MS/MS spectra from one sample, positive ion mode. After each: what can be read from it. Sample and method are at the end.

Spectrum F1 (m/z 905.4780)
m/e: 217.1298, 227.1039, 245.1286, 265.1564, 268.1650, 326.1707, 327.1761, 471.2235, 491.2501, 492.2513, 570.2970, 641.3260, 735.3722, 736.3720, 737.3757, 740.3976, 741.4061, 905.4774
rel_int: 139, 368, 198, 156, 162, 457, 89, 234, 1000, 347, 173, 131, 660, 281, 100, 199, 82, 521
[M+H]+ of C46H64N8O11; probably CC(NC(=O)C(N)C(C)C)C(=O)N1CCCC1C(=O)NC(Cc1ccccc1)C(=O)N1CCCC1C(=O)NC(CCC(=O)O)C(=O)NC(C(=O)NC(Cc1ccccc1)C(=O)O)C(C)C or a near isomer. Likely class: Carboxylic acids and derivatives. Estimated probability 0.78. Observed at 280 s.
Structure candidates for C46H64N8O11 [M+H]+, most likely first: CC(NC(=O)C(N)C(C)C)C(=O)N1CCCC1C(=O)NC(Cc1ccccc1)C(=O)N1CCCC1C(=O)NC(CCC(=O)O)C(=O)NC(C(=O)NC(Cc1ccccc1)C(=O)O)C(C)C, p=0.78 | none of these, p=0.22
Annotated peaks: 217.1298 = C8H17N4O3+ | 227.1039 = C11H11N6+ | 245.1286 = C14H17N2O2+ | 268.1650 = C13H22N3O3+ | 326.1707 = C15H24N3O5+ | 570.2970 = C34H40N3O5+ | 740.3976 = C37H54N7O9+ | 905.4774 = C46H65N8O11+ precursor

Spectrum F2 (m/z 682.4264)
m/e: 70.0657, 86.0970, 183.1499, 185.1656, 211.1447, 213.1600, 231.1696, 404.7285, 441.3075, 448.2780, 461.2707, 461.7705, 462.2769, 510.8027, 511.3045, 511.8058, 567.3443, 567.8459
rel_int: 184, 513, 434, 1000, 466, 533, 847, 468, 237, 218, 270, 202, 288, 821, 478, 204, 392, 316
By mass alone: 86.0970 C5H12N+, 70.0657 C4H8N+. Commonly read as 86.0970 (leucine or isoleucine immonium), 70.0657 (proline immonium), though other structures fit. Observed at 287 s.

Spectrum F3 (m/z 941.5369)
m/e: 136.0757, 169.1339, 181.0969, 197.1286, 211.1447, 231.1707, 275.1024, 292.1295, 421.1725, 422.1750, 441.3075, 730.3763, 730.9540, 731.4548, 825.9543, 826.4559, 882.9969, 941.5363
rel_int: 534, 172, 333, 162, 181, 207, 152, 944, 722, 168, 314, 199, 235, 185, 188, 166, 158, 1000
By mass alone: 169.1339 C9H17N2O+, 136.0757 C8H10NO+. Commonly read as 136.0757 (tyrosine immonium), though other structures fit. Observed at 293 s.

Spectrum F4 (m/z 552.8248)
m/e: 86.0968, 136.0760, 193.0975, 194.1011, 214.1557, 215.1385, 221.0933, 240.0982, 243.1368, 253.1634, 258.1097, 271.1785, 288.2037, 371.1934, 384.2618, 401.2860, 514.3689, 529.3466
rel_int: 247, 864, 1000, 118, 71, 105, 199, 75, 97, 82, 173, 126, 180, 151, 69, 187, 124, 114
By mass alone: 136.0760 C8H10NO+, 86.0968 C5H12N+. Commonly read as 136.0760 (tyrosine immonium), 86.0968 (leucine or isoleucine immonium), though other structures fit. Observed at 285 s.

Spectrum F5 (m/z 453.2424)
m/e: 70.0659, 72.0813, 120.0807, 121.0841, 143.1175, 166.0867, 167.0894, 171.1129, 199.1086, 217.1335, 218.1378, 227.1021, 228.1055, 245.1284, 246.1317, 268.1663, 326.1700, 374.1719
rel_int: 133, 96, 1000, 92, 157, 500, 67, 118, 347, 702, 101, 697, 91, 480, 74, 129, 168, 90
By mass alone: 171.1129 C8H15N2O2+, 166.0867 C9H12NO2+, 143.1175 C7H15N2O+, 120.0807 C8H10N+, 72.0813 C4H10N+. Commonly read as 120.0807 (phenylalanine immonium), though other structures fit. Observed at 277 s.

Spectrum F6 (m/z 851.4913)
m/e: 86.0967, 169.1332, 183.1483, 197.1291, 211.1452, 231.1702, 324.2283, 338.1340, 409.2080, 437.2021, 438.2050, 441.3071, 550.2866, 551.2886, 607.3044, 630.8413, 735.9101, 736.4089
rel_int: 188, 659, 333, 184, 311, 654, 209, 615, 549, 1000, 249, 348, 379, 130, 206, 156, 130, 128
By mass alone: 169.1332 C9H17N2O+, 86.0967 C5H12N+. Commonly read as 86.0967 (leucine or isoleucine immonium), though other structures fit. Observed at 306 s.

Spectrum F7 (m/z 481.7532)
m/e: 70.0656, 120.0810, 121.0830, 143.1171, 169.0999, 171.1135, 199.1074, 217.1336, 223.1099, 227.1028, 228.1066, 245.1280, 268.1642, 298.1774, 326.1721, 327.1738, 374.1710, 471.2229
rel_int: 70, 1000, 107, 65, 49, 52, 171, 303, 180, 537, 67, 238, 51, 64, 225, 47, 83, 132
By mass alone: 171.1135 C8H15N2O2+, 120.0810 C8H10N+, 70.0656 C4H8N+. Commonly read as 120.0810 (phenylalanine immonium), though other structures fit. Observed at 274 s.

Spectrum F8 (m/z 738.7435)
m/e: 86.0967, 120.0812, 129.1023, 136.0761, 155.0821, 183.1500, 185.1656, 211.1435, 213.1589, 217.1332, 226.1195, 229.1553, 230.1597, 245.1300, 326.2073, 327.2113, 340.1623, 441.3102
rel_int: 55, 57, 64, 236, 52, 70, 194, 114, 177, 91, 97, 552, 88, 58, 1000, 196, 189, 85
By mass alone: 155.0821 C7H11N2O2+, 136.0761 C8H10NO+, 129.1023 C6H13N2O+, 120.0812 C8H10N+, 86.0967 C5H12N+. Commonly read as 136.0761 (tyrosine immonium), though other structures fit. Observed at 284 s.

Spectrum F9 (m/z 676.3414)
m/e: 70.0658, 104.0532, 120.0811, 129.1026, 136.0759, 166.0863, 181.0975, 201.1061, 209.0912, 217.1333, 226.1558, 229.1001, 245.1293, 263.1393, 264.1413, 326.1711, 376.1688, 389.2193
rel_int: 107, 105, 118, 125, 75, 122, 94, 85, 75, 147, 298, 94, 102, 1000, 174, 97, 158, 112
By mass alone: 136.0759 C8H10NO+, 129.1026 C6H13N2O+, 120.0811 C8H10N+. Observed at 267 s.

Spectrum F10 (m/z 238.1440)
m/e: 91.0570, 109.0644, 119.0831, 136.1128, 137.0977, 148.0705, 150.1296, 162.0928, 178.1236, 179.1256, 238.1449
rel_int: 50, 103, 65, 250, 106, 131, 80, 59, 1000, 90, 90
C13H20NO3+; most likely C13H19NO3 as [M+H]+. No structure assigned. A better scan would help confirm this. Estimated probability 0.83. Observed at 326 s.
Annotated peaks: 109.0644 = C7H9O+ | 136.1128 = C9H14N+ | 178.1236 = C11H16NO+ (loss of C2H4O2) | 238.1449 = C13H20NO3+ precursor

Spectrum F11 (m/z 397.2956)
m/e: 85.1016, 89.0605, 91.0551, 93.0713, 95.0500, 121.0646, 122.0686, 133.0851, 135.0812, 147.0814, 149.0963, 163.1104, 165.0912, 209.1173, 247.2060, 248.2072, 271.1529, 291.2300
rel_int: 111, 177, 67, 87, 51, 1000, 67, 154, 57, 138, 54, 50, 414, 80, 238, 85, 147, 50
Tentatively nonoxynol 4, CCCCCCCCCc1ccc(OCCOCCOCCOCCO)cc1 or a related isomer (C23H40O5, [M+H]+). Estimated probability 0.51. Observed at 462 s.
Structure candidates for C23H40O5 [M+H]+, most likely first: CCCCCCC(C)(C)c1ccc(OCCOCCOCCOCCO)cc1, p=0.25 | nonoxynol 4, CCCCCCCCCc1ccc(OCCOCCOCCOCCO)cc1, p=0.19 | none of these, p=0.56
Annotated peaks: 85.1016 = C6H13+ | 91.0551 = C7H7+ | 95.0500 = C6H7O+ | 121.0646 = C8H9O+ | 135.0812 = C9H11O+ | 147.0814 = C10H11O+ | 149.0963 = C10H13O+ | 165.0912 = C10H13O2+ | 209.1173 = C12H17O3+ | 247.2060 = C17H27O+

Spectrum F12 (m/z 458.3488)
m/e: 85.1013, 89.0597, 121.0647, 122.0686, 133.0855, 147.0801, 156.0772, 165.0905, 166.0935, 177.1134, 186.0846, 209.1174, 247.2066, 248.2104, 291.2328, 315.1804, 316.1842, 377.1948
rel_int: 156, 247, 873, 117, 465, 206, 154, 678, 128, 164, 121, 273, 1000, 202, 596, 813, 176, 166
Tentatively CCCCCCC(C)(C)c1ccc(OCCOCCOCCOCCOCCO)cc1 or a related isomer (C25H44O6, [M+NH4]+). Likely class: Benzene and substituted derivatives. Estimated probability 0.52. Observed at 458 s.
Structure candidates for C25H44O6 [M+NH4]+, most likely first: CCCCCCC(C)(C)c1ccc(OCCOCCOCCOCCOCCO)cc1, p=0.43 | CCCCCCCCCc1ccc(OCCOCCOCCOCCOCCO)cc1, p=0.11 | CCCCCC(C)(CC)c1ccc(OCCOCCOCCOCCOCCO)cc1, p=0.04 | CCC(C)CCC(CC)c1ccc(OCCOCCOCCOCCOCCO)cc1, p=0.04 | none of these, p=0.38
Annotated peaks: 85.1013 = C6H13+ | 121.0647 = C8H9O+ | 147.0801 = C10H11O+ | 165.0905 = C10H13O2+ | 209.1174 = C12H17O3+ | 247.2066 = C17H27O+ | 315.1804 = C16H27O6+

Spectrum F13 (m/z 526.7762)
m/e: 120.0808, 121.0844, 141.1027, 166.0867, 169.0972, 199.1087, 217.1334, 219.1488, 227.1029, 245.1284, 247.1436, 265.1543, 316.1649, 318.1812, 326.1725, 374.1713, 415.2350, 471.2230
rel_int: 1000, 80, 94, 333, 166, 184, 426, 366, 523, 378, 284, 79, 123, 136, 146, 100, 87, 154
By mass alone: 169.0972 C8H13N2O2+, 166.0867 C9H12NO2+, 141.1027 C7H13N2O+, 120.0808 C8H10N+. Commonly read as 120.0808 (phenylalanine immonium), though other structures fit. Observed at 295 s.

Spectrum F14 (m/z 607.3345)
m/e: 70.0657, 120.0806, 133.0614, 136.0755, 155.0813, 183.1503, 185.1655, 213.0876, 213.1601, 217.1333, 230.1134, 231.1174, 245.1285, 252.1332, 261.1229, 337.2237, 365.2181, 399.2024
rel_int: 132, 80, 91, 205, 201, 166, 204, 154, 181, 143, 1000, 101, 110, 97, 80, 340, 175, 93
By mass alone: 155.0813 C7H11N2O2+, 136.0755 C8H10NO+, 120.0806 C8H10N+, 70.0657 C4H8N+. Commonly read as 136.0755 (tyrosine immonium), though other structures fit. Tentative formulas, best first: C30H47N4O9+ (91% of fragment height). Observed at 272 s.

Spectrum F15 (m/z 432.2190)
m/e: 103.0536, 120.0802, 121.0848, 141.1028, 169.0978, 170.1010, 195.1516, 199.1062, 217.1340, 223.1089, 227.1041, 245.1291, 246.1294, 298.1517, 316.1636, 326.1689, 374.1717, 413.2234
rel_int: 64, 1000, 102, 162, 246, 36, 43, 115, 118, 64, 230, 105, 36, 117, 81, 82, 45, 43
By mass alone: 169.0978 C8H13N2O2+, 141.1028 C7H13N2O+, 120.0802 C8H10N+. Commonly read as 120.0802 (phenylalanine immonium), though other structures fit. Observed at 266 s.

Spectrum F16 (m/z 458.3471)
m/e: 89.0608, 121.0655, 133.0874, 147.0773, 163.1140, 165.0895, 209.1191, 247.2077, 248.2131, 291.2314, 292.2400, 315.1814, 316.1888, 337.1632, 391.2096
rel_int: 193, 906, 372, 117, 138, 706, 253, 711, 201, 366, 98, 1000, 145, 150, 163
Ion formula probably C25H48NO6+. A better scan would help confirm this. Observed at 454 s.

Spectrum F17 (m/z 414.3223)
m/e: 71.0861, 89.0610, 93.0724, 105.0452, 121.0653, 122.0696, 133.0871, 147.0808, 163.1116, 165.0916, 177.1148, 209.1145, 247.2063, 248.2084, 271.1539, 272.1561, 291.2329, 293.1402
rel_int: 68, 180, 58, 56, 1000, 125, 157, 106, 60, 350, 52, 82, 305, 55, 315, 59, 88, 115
C23H44NO5+; most likely C23H40O5 as [M+NH4]+. No structure assigned. A better scan would help confirm this. Estimated probability 0.91. Observed at 463 s.
Annotated peaks: 71.0861 = C5H11+ | 121.0653 = C8H9O+ | 147.0808 = C10H11O+ | 163.1116 = C11H15O+ | 165.0916 = C10H13O2+ | 271.1539 = C14H23O5+

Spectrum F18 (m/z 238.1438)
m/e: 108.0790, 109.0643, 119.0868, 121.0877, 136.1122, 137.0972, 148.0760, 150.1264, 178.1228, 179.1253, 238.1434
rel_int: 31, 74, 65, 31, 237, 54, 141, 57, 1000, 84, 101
C13H20NO3+; most likely C13H19NO3 as [M+H]+. No structure assigned. Estimated probability 0.88. Observed at 325 s.
Annotated peaks: 109.0643 = C7H9O+ | 136.1122 = C9H14N+ | 148.0760 = C9H10NO+ (loss of C4H10O2) | 178.1228 = C11H16NO+ (loss of C2H4O2) | 238.1434 = C13H20NO3+ precursor

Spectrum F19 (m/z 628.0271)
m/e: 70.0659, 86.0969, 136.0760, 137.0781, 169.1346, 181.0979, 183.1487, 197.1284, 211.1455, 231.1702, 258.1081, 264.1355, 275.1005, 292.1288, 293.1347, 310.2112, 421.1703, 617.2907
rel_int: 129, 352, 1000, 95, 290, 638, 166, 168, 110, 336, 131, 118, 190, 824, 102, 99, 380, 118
By mass alone: 136.0760 C8H10NO+, 86.0969 C5H12N+. Commonly read as 136.0760 (tyrosine immonium), 86.0969 (leucine or isoleucine immonium), though other structures fit. Observed at 294 s.

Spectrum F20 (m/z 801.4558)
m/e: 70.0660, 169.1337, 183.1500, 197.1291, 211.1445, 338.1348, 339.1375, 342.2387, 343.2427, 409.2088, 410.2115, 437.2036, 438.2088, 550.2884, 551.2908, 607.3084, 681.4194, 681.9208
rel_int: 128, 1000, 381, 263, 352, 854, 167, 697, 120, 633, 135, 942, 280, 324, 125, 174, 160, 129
By mass alone: 169.1337 C9H17N2O+. Observed at 302 s.

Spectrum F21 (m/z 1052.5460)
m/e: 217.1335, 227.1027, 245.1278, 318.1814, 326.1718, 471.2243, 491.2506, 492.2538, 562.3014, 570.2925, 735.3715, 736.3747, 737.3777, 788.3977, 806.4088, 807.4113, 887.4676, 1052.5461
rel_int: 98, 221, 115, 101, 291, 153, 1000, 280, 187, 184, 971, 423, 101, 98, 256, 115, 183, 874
Tentatively CC(NC(=O)C(NC(=O)C(N)Cc1ccccc1)C(C)C)C(=O)N1CCCC1C(=O)NC(Cc1ccccc1)C(=O)N1CCCC1C(=O)NC(CCC(=O)O)C(=O)NC(C(=O)NC(Cc1ccccc1)C(=O)O)C(C)C or a related isomer (C55H73N9O12, [M+H]+). Likely class: Carboxylic acids and derivatives. Estimated probability 0.67. Observed at 295 s.
Structure candidates for C55H73N9O12 [M+H]+, most likely first: CC(NC(=O)C(NC(=O)C(N)Cc1ccccc1)C(C)C)C(=O)N1CCCC1C(=O)NC(Cc1ccccc1)C(=O)N1CCCC1C(=O)NC(CCC(=O)O)C(=O)NC(C(=O)NC(Cc1ccccc1)C(=O)O)C(C)C, p=0.67 | none of these, p=0.33
Annotated peaks: 217.1335 = C13H17N2O+ | 227.1027 = C10H15N2O4+ | 245.1278 = C14H17N2O2+ | 318.1814 = C17H24N3O3+ | 1052.5461 = C55H74N9O12+ precursor

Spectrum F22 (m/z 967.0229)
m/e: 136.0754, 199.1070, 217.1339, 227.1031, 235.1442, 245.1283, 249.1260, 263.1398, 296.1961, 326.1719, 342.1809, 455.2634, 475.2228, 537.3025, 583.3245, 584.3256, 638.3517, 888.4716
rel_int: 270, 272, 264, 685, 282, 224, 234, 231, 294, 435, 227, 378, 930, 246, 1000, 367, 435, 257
By mass alone: 136.0754 C8H10NO+. Commonly read as 136.0754 (tyrosine immonium), though other structures fit. Observed at 310 s.

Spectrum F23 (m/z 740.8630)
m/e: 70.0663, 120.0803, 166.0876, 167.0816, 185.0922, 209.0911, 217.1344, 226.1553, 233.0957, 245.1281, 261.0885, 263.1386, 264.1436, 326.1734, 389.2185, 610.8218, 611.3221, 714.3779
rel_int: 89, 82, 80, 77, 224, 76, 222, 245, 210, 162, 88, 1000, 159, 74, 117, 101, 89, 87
By mass alone: 167.0816 C8H11N2O2+, 120.0803 C8H10N+. Observed at 269 s.

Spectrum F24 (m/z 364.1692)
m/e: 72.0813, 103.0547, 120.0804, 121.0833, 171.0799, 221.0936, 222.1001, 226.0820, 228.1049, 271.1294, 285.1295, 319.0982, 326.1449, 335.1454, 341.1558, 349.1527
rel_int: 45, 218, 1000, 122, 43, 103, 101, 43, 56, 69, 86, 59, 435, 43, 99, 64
By mass alone: 120.0804 C8H10N+, 103.0547 C8H7+. Commonly read as 120.0804 (phenylalanine immonium), though other structures fit. Observed at 297 s.

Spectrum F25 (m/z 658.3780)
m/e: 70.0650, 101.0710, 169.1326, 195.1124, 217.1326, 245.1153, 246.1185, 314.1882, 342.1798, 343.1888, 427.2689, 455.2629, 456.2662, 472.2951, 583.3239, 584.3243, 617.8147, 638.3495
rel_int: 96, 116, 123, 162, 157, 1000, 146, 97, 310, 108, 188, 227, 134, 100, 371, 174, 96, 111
By mass alone: 101.0710 C4H9N2O+, 70.0650 C4H8N+. Observed at 300 s.

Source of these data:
Source given for the study: food fermentation metagenome
Instrument: maXis
Preparation in this study: Standard ethanol extraction; C18 reversed-phase UHPLC on a Bruker maXis Impact, positive polarity LC-MS/MS.
Study design: Untargeted metabolomics of a wide range of commercial cheeses from the Global FoodOmics project, extracted with ethanol. The design compares cheese types and styles, with blanks and standards as controls.
Sample: material: cheddar cheese; method: C18 RP-UHPLC, positive, maXis Impact; food category: Cheese_cow_hard; extract: ethanol
Project: GFOP - Food - Plate7 cheese
Keywords: Global FoodOmics Food cheese untargeted
